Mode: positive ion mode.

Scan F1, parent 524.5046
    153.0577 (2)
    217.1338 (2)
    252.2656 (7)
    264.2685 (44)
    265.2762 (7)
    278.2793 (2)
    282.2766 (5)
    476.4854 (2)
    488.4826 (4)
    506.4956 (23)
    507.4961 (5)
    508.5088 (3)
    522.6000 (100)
The ion is C33H66NO3+. A better scan would help confirm this. Observed at 9.6 min.

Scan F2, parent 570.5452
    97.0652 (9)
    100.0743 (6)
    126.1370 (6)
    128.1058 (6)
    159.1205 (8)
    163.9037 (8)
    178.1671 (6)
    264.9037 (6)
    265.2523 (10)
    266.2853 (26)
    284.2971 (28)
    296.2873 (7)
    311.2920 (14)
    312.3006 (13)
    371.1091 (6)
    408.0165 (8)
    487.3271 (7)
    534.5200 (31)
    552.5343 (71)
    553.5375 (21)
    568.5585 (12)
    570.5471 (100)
Probably Cer 35:0;O3, C35H71NO4, as [M+H]+. Observed at 9.7 min.

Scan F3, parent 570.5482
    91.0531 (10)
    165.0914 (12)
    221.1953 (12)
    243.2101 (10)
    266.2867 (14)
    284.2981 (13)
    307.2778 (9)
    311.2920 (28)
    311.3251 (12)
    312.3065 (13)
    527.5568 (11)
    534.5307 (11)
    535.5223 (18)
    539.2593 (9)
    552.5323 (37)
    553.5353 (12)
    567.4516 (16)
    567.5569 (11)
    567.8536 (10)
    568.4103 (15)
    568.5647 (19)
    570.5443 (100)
The ion is C35H72NO4+. A better scan would help confirm this. Observed at 9.7 min.

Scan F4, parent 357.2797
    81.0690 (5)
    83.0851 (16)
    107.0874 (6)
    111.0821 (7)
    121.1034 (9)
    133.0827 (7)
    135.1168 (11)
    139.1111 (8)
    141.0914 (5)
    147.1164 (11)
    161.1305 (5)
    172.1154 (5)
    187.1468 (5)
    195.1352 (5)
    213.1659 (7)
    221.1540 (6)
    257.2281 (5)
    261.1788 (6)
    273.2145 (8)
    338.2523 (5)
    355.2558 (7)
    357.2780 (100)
The ion is C24H37O2+. A better scan would help confirm this. Observed at 9.7 min.

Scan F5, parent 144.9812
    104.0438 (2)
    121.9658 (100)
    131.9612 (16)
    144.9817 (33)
Likely inorganic or metal-containing ion. Confidence 0.80. Observed at 9.6 min.

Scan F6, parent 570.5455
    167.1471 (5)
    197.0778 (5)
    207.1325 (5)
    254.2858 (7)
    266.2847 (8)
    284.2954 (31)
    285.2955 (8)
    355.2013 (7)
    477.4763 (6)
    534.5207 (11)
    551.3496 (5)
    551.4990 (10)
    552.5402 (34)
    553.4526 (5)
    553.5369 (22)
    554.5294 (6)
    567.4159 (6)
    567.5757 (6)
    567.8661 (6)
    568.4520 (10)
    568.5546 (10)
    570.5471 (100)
The ion is C35H72NO4+. Observed at 9.6 min.

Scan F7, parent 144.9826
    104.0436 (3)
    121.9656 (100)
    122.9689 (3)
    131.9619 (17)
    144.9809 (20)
Likely inorganic or metal-containing ion. Confidence 0.80. Observed at 9.7 min.

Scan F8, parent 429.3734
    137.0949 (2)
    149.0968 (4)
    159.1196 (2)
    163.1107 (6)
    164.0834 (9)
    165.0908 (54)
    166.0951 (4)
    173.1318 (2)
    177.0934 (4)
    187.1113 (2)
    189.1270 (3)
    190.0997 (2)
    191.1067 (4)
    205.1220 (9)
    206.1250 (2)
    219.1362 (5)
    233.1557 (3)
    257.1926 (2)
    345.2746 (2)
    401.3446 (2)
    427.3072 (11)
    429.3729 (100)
The ion is C29H49O2+. A better scan would help confirm this. Confidence 0.97. Observed at 9.8 min.
Annotated peaks: 429.3729 C29H49O2+ precursor; 205.1220 C13H17O2+; 191.1067 C12H15O2+; 189.1270 C13H17O+; 187.1113 C13H15O+; 173.1318 C13H17+; 165.0908 C10H13O2+; 164.0834 C10H12O2+•; 163.1107 C11H15O+; 149.0968 C10H13O+

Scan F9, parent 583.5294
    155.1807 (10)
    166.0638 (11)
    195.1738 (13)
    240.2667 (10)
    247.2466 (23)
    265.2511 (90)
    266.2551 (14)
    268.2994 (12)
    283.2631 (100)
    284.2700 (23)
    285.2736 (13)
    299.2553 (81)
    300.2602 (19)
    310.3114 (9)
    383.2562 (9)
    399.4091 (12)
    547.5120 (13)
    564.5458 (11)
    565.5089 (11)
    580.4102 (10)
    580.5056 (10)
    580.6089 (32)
The ion is C36H71O5+. Observed at 9.6 min.

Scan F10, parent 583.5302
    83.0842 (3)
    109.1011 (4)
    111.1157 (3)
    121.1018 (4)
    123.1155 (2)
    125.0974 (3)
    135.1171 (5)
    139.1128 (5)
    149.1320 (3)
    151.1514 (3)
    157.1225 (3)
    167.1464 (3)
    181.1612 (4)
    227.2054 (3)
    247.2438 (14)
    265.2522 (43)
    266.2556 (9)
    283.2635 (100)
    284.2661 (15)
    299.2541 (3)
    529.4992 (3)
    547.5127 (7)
The ion is C36H71O5+. A better scan would help confirm this. Confidence 0.92. Observed at 9.6 min.
Annotated peaks: 283.2635 C18H35O2+; 265.2522 C18H33O+; 135.1171 C10H15+; 109.1011 C8H13+

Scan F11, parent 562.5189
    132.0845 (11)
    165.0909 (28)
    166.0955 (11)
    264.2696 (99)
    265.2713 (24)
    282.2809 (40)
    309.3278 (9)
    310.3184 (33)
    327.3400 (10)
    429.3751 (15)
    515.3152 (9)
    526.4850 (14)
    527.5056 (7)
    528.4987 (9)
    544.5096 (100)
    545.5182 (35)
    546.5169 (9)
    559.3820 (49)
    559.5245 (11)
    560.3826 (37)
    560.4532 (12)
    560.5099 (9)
Likely formula C36H67NO3 ([M+H]+, ion C36H68NO3+). Observed at 9.6 min.

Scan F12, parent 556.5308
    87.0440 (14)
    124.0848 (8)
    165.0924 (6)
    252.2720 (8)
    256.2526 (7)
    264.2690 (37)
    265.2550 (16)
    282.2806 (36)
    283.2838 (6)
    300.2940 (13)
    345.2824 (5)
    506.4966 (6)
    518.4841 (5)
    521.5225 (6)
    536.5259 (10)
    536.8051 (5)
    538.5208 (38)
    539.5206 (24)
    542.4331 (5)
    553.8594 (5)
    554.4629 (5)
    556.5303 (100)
The ion is C34H70NO4+. Observed at 9.6 min.

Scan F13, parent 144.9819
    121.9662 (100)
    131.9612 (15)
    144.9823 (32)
Tentative composition C2H7ClO3P+. A better scan would help confirm this. Much of the strong signal is not assigned to this ion. Observed at 9.6 min.

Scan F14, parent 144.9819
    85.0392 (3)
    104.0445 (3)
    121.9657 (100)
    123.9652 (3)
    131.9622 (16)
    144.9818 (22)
Likely inorganic or metal-containing ion. Confidence 0.80. Observed at 9.6 min.

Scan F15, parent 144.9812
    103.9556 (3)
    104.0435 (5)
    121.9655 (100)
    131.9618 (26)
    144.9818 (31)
Likely inorganic or metal-containing ion. Confidence 0.80. Observed at 9.7 min.

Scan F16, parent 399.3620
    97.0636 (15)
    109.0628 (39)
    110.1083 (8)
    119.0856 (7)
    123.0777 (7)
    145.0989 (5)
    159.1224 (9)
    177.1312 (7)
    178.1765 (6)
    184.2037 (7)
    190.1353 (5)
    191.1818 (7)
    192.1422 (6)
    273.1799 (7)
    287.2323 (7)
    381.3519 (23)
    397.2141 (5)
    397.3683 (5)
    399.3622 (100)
Likely formula C28H46O ([M+H]+, ion C28H47O+). Observed at 9.7 min.

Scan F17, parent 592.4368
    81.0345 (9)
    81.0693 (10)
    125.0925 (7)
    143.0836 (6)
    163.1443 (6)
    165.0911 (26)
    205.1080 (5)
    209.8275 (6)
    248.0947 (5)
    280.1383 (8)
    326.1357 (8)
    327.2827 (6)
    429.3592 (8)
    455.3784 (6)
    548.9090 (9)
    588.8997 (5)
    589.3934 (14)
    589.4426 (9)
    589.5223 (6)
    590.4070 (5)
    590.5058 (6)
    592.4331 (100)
By mass alone: 165.0911 C10H13O2+, 163.1443 C7H19N2O2+, 81.0693 C6H9+. Observed at 9.7 min.

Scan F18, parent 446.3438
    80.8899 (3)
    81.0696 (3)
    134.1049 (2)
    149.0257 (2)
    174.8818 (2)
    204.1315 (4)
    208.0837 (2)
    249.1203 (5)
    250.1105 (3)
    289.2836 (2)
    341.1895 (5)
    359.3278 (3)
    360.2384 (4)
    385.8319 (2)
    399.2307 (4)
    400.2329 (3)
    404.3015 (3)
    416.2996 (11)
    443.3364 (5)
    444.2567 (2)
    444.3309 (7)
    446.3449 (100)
By mass alone: 81.0696 C6H9+. Observed at 9.7 min.

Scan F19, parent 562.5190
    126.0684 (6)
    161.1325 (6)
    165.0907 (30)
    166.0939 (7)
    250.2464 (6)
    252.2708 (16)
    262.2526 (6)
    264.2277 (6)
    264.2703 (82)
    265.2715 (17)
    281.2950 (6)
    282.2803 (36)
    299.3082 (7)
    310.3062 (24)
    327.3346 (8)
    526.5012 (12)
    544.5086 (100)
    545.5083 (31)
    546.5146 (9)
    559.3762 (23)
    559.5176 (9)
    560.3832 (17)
The ion is C36H68NO3+. A better scan would help confirm this. Observed at 9.5 min.

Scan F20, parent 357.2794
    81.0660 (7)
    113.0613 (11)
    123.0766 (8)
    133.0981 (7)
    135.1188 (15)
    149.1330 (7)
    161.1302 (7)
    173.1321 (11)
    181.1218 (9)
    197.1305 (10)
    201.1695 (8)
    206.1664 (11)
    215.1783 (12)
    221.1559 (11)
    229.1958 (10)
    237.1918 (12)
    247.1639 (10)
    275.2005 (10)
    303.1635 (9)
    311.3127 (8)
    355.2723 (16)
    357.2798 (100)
The ion is C24H37O2+. A better scan would help confirm this. Observed at 9.7 min.

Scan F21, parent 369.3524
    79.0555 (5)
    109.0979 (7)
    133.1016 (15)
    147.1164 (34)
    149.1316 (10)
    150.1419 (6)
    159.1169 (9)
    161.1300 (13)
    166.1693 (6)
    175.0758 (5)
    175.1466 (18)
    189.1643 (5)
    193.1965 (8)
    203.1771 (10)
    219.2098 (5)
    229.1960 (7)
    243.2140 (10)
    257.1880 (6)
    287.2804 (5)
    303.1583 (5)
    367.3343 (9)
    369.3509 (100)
Tentative composition C27H45+. Observed at 9.7 min.

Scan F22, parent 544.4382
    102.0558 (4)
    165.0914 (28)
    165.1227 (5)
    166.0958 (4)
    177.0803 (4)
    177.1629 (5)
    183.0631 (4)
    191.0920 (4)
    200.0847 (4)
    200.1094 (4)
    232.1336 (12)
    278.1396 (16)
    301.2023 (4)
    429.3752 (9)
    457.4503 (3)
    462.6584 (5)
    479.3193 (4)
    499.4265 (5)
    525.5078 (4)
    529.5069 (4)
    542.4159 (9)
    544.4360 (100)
Tentative composition C34H58NO4+. A better scan would help confirm this. Observed at 9.8 min.

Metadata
Species: Homo sapiens
Instrument: maXis
Study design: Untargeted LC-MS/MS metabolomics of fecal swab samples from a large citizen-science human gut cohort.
Clinical group: unhealthy (not otherwise specified)
Extract: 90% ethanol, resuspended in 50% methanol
Material: feces
Data set: AmericanGut3K dataset
Tags: Fecal
MassIVE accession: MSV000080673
